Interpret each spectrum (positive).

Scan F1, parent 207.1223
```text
59.050 232 [C3H7O+]
60.045 65
73.029 999 [C3H5O2+]
81.034 87 [C5H5O+]
84.960 304
87.044 785 [C4H7O2+]
89.060 566 [C4H9O2+]
97.028 227 [C5H5O2+]
103.075 74 [C5H11O2+]
109.029 399 [C6H5O2+ (loss of C3H14O3)]
121.028 92
121.086 102 [C5H13O3+ (loss of C4H6O2)]
127.039 69 [C6H7O3+ (loss of C3H12O2)]
131.070 111 [C6H11O3+ (loss of C3H8O2)]
131.929 70
133.065 65
133.086 103 [C6H13O3+ (loss of C3H6O2)]
143.997 187
147.044 82
149.059 180
149.940 94
161.060 67
174.985 78
179.070 91
184.910 162
184.969 455
189.055 185
190.107 233
```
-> C9H19O5+; most likely C9H18O5 as [M+H]+. No structure assigned. (p = 0.79). Observed at 4 s.

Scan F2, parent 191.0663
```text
56.965 177
70.029 999 [C3H4NO+]
73.029 62 [C3H5O2+]
74.024 399 [C2H4NO2+]
74.060 89 [C3H8NO+]
76.040 852 [C2H6NO2+]
84.081 95 [C5H10N+]
84.960 58
85.028 58 [C4H5O2+]
88.039 273 [C3H6NO2+]
100.991 65
110.024 153 [C5H4NO2+ (loss of CH7NO3)]
118.086 286
119.002 136
119.018 64
128.019 333
128.071 112
131.019 155
144.113 93
145.061 749 [C5H9N2O3+ (loss of CH2O2)]
146.996 58
156.002 77
156.029 76 [C6H6NO4+ (loss of H2O + NH3)]
163.028 334
165.007 79
181.038 64
186.968 110
191.065 141 [precursor]
```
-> C6H11N2O5+; most likely C6H10N2O5 as [M+H]+. No structure assigned. (p = 0.85). Observed at 16 s.
Chance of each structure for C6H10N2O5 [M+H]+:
NC(CC(=O)O)C(=O)NCC(=O)O 0.21
H-ASP(GLY-OH)-OH, NC(CC(=O)NCC(=O)O)C(=O)O 0.18
Glycyl-dl-aspartic acid, NCC(=O)NC(CC(=O)O)C(=O)O 0.05
none of these 0.56

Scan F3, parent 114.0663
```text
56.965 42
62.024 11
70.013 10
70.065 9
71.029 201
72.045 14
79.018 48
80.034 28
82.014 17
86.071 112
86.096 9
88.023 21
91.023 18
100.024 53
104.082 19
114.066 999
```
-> The ion is C4H8N3O+. Observed at 17 s.

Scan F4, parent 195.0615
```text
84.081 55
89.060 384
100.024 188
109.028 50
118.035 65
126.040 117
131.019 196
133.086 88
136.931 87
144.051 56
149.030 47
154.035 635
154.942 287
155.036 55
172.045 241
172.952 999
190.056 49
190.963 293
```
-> Best ion formula, uncertain: C8H12NaO4+. This ion alone may not settle the call. Much of the strong signal is not assigned to this ion. Observed at 18 s.

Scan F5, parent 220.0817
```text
60.045 487 [C2H6NO+]
70.029 420 [C3H4NO+]
72.081 285 [C4H10N+]
74.024 213 [C2H4NO2+]
74.060 174 [C3H8NO+]
76.039 336 [C2H6NO2+]
84.044 330 [C4H6NO+]
84.081 322 [C5H10N+]
85.029 161 [C4H5O2+]
86.097 163 [C5H12N+]
87.044 303 [C4H7O2+]
88.039 759 [C3H6NO2+]
97.028 999 [C5H5O2+]
104.107 176 [C5H14NO+]
106.050 619 [C3H8NO3+]
127.039 179 [C6H7O3+ (loss of C2H7NO3)]
128.070 173 [C6H10NO2+ (loss of C2H4O4)]
130.050 681 [C5H8NO3+ (loss of C3H6O3)]
154.050 217 [C7H8NO3+ (loss of CH6O3)]
156.065 396 [C7H10NO3+ (loss of CH2O2 + H2O)]
157.035 162
165.007 180
172.953 310
174.076 411 [C7H12NO4+ (loss of CH2O2)]
175.045 223
202.071 879 [C8H12NO5+ (loss of H2O)]
203.065 230
220.082 345 [precursor]
```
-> C8H14NO6+; most likely C8H13NO6 as [M+H]+. No structure assigned. Class: Carboxylic acids and derivatives. (p = 0.86). Observed at 19 s.
Chance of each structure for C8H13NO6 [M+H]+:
O=C(O)CCCC(=O)NC(CO)C(=O)O (in silico) 0.13
none of these 0.87

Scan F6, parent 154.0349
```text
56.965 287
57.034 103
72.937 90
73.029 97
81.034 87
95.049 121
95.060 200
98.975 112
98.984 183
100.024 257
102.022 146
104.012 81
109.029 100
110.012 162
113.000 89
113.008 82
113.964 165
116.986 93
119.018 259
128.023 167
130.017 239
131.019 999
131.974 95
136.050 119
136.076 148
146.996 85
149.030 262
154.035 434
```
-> No confident formula. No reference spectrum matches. Observed at 19 s.

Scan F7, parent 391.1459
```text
57.070 77 [C4H9+]
70.029 98 [C3H4NO+]
70.065 148 [C4H8N+]
71.086 125 [C5H11+]
72.081 292 [C4H10N+]
84.045 245 [C4H6NO+]
84.081 162 [C5H10N+]
86.096 338 [C5H12N+]
88.039 71 [C3H6NO2+]
90.055 123 [C3H8NO2+]
102.055 456 [C4H8NO2+]
116.071 77 [C5H10NO2+]
127.050 129 [C5H7N2O2+]
129.102 76 [C6H13N2O+]
130.050 113 [C5H8NO3+]
132.102 111 [C6H14NO2+]
145.061 224 [C5H9N2O3+]
149.023 999 [C8H5O3+]
159.077 112 [C6H11N2O3+]
167.034 101 [C8H7O4+]
173.056 253 [C6H9N2O4+]
187.071 121 [C7H11N2O4+]
201.087 300 [C8H13N2O4+]
217.082 82 [C8H13N2O5+]
245.076 80 [C9H13N2O6+]
274.102 88 [C10H16N3O6+]
284.087 67 [C11H14N3O6+]
302.098 156 [C11H16N3O7+ (loss of C3H7NO2)]
```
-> C14H23N4O9+; most likely C14H22N4O9 as [M+H]+. No structure assigned. (p = 0.84). Observed at 22 s.
Chance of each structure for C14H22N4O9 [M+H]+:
CC(NC(=O)C(CCC(=O)O)NC(=O)CNC(=O)C(N)CC(=O)O)C(=O)O 0.28
CC(NC(=O)C(CCC(=O)O)NC(=O)C(CC(=O)O)NC(=O)CN)C(=O)O (in silico) 0.05
none of these 0.67

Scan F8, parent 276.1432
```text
69.034 96 [C4H5O+]
72.081 218 [C4H10N+]
84.044 113 [C4H6NO+]
84.081 161 [C5H10N+]
85.028 149 [C4H5O2+]
86.096 820 [C5H12N+]
88.039 397 [C3H6NO2+]
97.028 168 [C5H5O2+]
112.039 92 [C5H6NO2+]
126.055 184 [C6H8NO2+]
127.039 189 [C6H7O3+]
130.086 105 [C6H12NO2+]
132.102 394 [C6H14NO2+]
138.055 602 [C7H8NO2+]
143.058 122
143.118 93
144.066 168 [C6H10NO3+]
144.102 161 [C7H14NO2+]
159.113 127
161.068 129
168.065 110
210.112 144 [C11H16NO3+ (loss of CH6O3)]
212.128 306 [C11H18NO3+ (loss of CH2O2 + H2O)]
230.139 999 [C11H20NO4+ (loss of CH2O2)]
248.149 129 [C11H22NO5+ (loss of CO)]
258.133 836 [C12H20NO5+ (loss of H2O)]
258.169 98
276.144 774 [precursor]
```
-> The ion is C12H22NO6+. This scan alone may not settle the call. (p = 0.95). Observed at 23 s.

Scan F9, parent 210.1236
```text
97.065 999 [C6H9O+]
114.066 119 [C4H8N3O+ (loss of C6H8O)]
210.125 177 [precursor]
```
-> C10H16N3O2+; most likely C10H15N3O2 as [M+H]+. No structure assigned. (p = 0.74). Observed at 23 s.

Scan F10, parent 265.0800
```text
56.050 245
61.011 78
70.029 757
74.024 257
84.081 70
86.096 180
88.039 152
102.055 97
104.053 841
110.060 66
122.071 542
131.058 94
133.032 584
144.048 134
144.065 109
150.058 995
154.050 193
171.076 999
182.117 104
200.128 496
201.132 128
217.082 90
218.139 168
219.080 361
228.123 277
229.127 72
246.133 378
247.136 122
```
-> Low-mass fragments fit 171.076 C7H11N2O3+, 144.065 C6H10NO3+, 122.071 C6H8N3+, 110.060 C6H8NO+, 102.055 C4H8NO2+, 88.039 C3H6NO2+, 86.096 C5H12N+, 84.081 C5H10N+, 74.024 C2H4NO2+, 70.029 C3H4NO+, 56.050 C3H6N+. No confident formula. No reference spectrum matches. Observed at 25 s.

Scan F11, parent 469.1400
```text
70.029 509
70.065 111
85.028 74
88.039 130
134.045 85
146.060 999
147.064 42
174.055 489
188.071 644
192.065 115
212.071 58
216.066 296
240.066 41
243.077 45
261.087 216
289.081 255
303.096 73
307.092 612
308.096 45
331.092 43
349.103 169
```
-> Low-mass fragments fit 88.039 C3H6NO2+, 85.028 C4H5O2+, 70.065 C4H8N+, 70.029 C3H4NO+. No confident formula. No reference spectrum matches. Observed at 33 s.

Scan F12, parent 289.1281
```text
60.056 74
70.065 40 [C4H8N+]
72.081 64 [C4H10N+]
84.081 48 [C5H10N+]
86.097 118 [C5H12N+]
111.044 24 [C6H7O2+]
116.070 40 [C5H10NO2+]
120.081 24 [C8H10N+]
123.044 52 [C7H7O2+]
127.039 27 [C6H7O3+]
131.081 33 [C5H11N2O2+]
132.102 19
135.044 53 [C8H7O2+]
139.039 45 [C7H7O3+]
143.118 20
151.039 21 [C8H7O3+]
159.077 28 [C6H11N2O3+]
185.164 40
212.070 120 [C13H10NO2+ (loss of CH7N3O)]
230.081 474 [C13H12NO3+ (loss of CH5N3)]
231.085 42
271.119 51 [C14H15N4O2+ (loss of H2O)]
289.128 999 [precursor]
```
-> Best ion formula, uncertain: C14H17N4O3+. This scan alone may not settle the call. (p = 0.87). Observed at 38 s.

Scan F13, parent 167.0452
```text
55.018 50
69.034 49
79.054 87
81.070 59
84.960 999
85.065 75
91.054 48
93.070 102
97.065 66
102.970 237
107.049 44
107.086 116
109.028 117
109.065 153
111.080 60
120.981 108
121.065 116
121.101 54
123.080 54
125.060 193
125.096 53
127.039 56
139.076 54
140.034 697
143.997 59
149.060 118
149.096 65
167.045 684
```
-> C7H7N2O3+; most likely C7H6N2O3 as [M+H]+. No structure assigned. Much of the strong signal is not assigned to this ion. Observed at 43 s.

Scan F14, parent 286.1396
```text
70.065 144 [C4H8N+]
72.081 85 [C4H10N+]
84.081 67 [C5H10N+]
85.040 66 [C3H5N2O+]
86.096 216 [C5H12N+]
89.060 157 [C4H9O2+]
90.063 62
113.035 68 [C4H5N2O2+]
113.107 82 [C6H13N2+]
114.066 63 [C4H8N3O+]
127.087 93 [C6H11N2O+]
134.089 60
141.102 523 [C7H13N2O+]
169.097 216 [C8H13N2O2+]
197.092 169 [C9H13N2O3+ (loss of C3H7NO2)]
199.064 180
211.108 999 [C10H15N2O3+ (loss of C2H5NO2)]
212.111 59
217.075 256
227.059 107
240.133 70 [C11H18N3O3+ (loss of CH2O2)]
240.155 108
245.069 246
268.156 73
```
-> C12H20N3O5+; most likely C12H19N3O5 as [M+H]+. No structure assigned. (p = 0.78). Observed at 49 s.

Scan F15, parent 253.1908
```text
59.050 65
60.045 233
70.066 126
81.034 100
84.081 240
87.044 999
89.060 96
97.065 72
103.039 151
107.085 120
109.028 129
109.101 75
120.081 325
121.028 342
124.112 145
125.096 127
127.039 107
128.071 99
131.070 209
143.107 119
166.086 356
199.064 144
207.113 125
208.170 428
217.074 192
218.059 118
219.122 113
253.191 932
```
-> Losses from the precursor: CH3NO to 208.170. Low-mass fragments fit 143.107 C8H15O2+, 128.071 C6H10NO2+, 124.112 C8H14N+, 120.081 C8H10N+, 109.101 C8H13+, 107.085 C8H11+, 97.065 C6H9O+, 89.060 C4H9O2+, 87.044 C4H7O2+, 84.081 C5H10N+, 81.034 C5H5O+, 70.066 C4H8N+, 60.045 C2H6NO+, 59.050 C3H7O+. Candidate ion formulas, none certain: C14H25N2O2+ (71% of fragment height). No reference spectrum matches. Observed at 50 s.

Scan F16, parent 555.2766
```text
72.081 296 [C4H10N+]
85.029 63 [C4H5O2+]
150.091 359 [C9H12NO+]
164.107 86 [C10H14NO+]
180.102 55 [C10H14NO2+]
182.118 299 [C10H16NO2+]
210.113 180 [C11H16NO3+]
216.124 95
231.170 212 [C11H23N2O3+]
263.175 59 [C15H23N2O2+]
309.180 999 [C16H25N2O4+]
310.183 96
339.192 338 [C17H27N2O5+]
357.202 138
375.214 117 [C18H27N6O3+]
```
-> C24H39N6O9+; most likely C24H38N6O9 as [M+H]+. No structure assigned. This scan alone may not settle the call. (p = 0.76). Observed at 70 s.

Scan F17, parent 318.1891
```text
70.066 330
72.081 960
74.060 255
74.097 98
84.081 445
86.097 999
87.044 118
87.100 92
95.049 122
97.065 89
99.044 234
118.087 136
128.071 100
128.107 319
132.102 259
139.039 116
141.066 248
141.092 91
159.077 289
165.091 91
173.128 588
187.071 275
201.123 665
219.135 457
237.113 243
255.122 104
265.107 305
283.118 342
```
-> Low-mass fragments fit 141.066 C6H9N2O2+, 132.102 C6H14NO2+, 128.107 C7H14NO+, 118.087 C5H12NO2+, 97.065 C6H9O+, 87.044 C4H7O2+, 86.097 C5H12N+, 84.081 C5H10N+, 74.097 C4H12N+, 74.060 C3H8NO+, 72.081 C4H10N+, 70.066 C4H8N+. No confident formula. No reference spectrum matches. Observed at 79 s.

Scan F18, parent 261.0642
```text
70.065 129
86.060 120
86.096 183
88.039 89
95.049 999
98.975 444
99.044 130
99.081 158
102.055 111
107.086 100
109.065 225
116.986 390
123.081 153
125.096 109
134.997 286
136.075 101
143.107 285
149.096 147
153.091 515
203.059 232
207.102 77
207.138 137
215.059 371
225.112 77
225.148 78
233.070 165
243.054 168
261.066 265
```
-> Reads as calcium adduct ion (CaC9H17O6+). (p = 0.55). Observed at 82 s.

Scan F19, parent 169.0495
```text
65.039 40 [C5H5+]
67.054 76 [C5H7+]
71.049 54 [C4H7O+ (loss of C4H2O3)]
79.054 169 [C6H7+ (loss of C2H2O4)]
81.034 81 [C5H5O+ (loss of C3H4O3)]
81.070 365 [C6H9+ (loss of C2O4)]
95.049 53 [C6H7O+ (loss of C2H2O3)]
95.085 632
97.065 95 [C6H9O+ (loss of C2O3)]
99.044 122 [C5H7O2+ (loss of C3H2O2)]
105.070 184
109.028 369 [C6H5O2+ (loss of C2H4O2)]
109.065 328
111.007 41 [C5H3O3+ (loss of C3H6O)]
111.044 256 [C6H7O2+ (loss of C2H2O2)]
123.080 999
124.084 43
125.060 183 [C7H9O2+ (loss of CO2)]
126.031 175 [C6H6O3+•]
127.039 46 [C6H7O3+ (loss of C2H2O)]
133.065 83
141.055 880 [C7H9O3+ (loss of CO)]
141.091 259
151.075 282
151.123 57
154.026 42
169.050 495 [precursor]
```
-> C8H9O4+; most likely C8H8O4 as [M+H]+. No structure assigned. (p = 0.95). Observed at 97 s.
Chance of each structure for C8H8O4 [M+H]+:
2,6-Dimethoxyquinone, COC1=CC(=O)C=C(OC)C1=O 0.18
2,5-Dimethoxy-1,4-benzoquinone, COC1=CC(=O)C(OC)=CC1=O 0.14
4,5-dimethoxycyclohexa-3,5-diene-1,2-dione, COC1=CC(=O)C(=O)C=C1OC 0.05
3,5-dimethoxycyclohexa-3,5-diene-1,2-dione, COC1=CC(=O)C(=O)C(OC)=C1 0.04
none of these 0.59

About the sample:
Source given for the study: environmental samples
Acquired on: Q Exactive
Preparation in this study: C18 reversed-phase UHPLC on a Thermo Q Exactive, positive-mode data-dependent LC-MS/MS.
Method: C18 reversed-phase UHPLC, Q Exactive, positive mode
Dataset: EMP 500 Metabolomics
